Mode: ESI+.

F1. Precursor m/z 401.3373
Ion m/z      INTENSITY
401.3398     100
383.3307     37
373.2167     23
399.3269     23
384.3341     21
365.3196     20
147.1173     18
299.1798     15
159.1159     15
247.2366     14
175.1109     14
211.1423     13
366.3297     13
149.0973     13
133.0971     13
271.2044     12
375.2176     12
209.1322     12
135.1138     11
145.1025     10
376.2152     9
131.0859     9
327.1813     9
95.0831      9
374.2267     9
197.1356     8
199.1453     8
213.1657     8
Best ion formula, uncertain: C22H45N2O4+. The call may need more than this one scan. RT 658 s.
Ranked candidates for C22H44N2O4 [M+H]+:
- CCCCCCCCCCCCCCCC(=O)NCCN(CCO)CC(=O)O: 0.29
- not listed: 0.71

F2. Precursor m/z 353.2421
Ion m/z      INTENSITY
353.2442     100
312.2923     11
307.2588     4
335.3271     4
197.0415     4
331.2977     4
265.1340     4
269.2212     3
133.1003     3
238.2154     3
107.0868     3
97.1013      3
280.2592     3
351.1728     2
The ion is C22H34NaO2+. This ion alone may not settle the call. RT 644 s.

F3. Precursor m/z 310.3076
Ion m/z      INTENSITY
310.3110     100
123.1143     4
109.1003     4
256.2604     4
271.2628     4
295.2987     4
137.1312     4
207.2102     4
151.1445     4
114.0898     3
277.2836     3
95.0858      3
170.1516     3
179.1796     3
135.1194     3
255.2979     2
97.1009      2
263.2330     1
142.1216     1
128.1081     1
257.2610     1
Best ion formula, uncertain: C20H40NO+. This scan alone may not settle the call. RT 639 s.

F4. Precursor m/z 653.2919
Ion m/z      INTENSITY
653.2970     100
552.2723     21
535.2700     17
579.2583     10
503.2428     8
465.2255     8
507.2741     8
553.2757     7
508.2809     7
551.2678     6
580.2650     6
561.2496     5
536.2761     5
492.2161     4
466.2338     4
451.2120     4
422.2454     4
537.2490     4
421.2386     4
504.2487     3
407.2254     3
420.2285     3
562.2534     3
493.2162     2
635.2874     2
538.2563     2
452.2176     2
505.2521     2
Ion C37H41N4O7+, likely [M+H]+ of C37H40N4O7; structure open. Class: Tetrapyrroles and derivatives. RT 652 s.

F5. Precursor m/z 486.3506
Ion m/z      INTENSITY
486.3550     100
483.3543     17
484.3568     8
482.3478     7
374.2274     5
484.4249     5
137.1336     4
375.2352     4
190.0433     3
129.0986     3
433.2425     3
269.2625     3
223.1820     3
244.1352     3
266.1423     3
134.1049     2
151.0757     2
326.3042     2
Best ion formula, uncertain: C28H49NNaO4+. This ion alone may not settle the call. RT 691 s.

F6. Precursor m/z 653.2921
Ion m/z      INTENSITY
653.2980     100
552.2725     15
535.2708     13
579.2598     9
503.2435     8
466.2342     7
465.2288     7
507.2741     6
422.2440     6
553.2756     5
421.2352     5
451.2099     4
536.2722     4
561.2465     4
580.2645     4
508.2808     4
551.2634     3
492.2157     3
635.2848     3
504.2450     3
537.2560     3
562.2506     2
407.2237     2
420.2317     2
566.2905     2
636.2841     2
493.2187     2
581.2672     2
Neutral losses: H2O to 635.2848. Ion C37H41N4O7+, likely [M+H]+ of C37H40N4O7; structure open. Class: Tetrapyrroles and derivatives. RT 654 s.

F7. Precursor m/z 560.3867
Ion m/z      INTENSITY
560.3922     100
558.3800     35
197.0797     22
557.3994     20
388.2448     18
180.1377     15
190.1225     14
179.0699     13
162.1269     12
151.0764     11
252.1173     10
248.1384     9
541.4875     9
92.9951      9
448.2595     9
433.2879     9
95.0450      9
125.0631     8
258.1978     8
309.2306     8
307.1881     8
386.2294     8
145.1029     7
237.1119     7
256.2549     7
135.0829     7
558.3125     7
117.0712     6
Best ion formula, uncertain: C31H55NNaO6+. This scan alone may not settle the call. RT 675 s.

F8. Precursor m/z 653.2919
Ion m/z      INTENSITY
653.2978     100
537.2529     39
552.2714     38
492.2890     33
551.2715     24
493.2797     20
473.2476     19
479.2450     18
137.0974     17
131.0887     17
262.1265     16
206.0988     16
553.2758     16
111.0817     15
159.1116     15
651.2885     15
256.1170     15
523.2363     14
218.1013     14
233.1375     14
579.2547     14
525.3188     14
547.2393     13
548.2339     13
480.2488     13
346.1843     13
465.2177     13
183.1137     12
Best ion formula, uncertain: C37H41N4O7+. This scan alone may not settle the call. RT 619 s.

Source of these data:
Species: Cyanobacteria
Mass spectrometer: maXis
Preparation in this study: Crude extracts of field-collected cyanobacteria analysed by LC-MS/MS on a Bruker maXis instrument.
Material: field-collected marine cyanobacteria crude extract
Method: maXis LC-MS/MS
Study: Marine Cyanobacteria of Panamanian and Red Sea Origin
Repository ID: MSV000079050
